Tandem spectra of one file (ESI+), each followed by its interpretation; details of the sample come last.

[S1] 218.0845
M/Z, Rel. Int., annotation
72.0810, 0.524, C4H10N+
74.0602, 0.346, C3H8NO+
86.0964, 0.249, C5H12N+
87.0440, 0.415, C4H7O2+
101.0597, 0.243, C5H9O2+
116.0705, 0.302, C5H10NO2+
118.0862, 0.228, C5H12NO2+ loss of C4H4OS
158.1177, 0.311, C8H16NO2+ loss of COS
172.0968, 0.228, C8H14NO3+ loss of CH2S
172.1328, 0.289, 
190.9524, 0.234, 
200.0916, 0.249, 
200.1279, 0.683, 
218.0847, 1.000, precursor
-> Tentative composition C9H16NO3S+. (p = 0.68). Elutes at 0.4 min.
Candidates for C9H15NO3S [M+H]+, with the chance of each: Captopril, CC(CS)C(=O)N1CCCC1C(=O)O 26% | none of these 74%

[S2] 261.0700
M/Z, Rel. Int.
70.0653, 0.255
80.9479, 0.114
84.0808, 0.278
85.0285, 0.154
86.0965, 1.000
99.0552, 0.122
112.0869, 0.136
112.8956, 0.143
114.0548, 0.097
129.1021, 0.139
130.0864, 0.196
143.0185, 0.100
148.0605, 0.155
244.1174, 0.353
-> Small ions: 130.0864 C6H12NO2+, 114.0548 C5H8NO2+, 99.0552 C4H7N2O+, 85.0285 C4H5O2+, 70.0653 C4H8N+. Commonly read as 70.0653 (proline immonium), though other structures fit. No confident formula. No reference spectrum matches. Elutes at 0.3 min.

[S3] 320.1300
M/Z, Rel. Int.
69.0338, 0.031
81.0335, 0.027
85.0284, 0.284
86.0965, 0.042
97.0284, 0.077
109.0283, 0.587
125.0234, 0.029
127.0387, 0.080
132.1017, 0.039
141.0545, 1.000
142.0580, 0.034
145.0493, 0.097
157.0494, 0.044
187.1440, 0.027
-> Small ions: 97.0284 C5H5O2+, 85.0284 C4H5O2+. Tentative formulas, best first: C17H19FNO4+, score 0.11. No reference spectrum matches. Elutes at 0.4 min.

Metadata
Source given for the study: environmental samples
Acquired on: Q Exactive
Preparation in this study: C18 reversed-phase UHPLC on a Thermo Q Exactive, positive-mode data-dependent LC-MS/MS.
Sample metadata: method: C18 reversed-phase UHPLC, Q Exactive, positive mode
Dataset: EMP 500 Metabolomics
MassIVE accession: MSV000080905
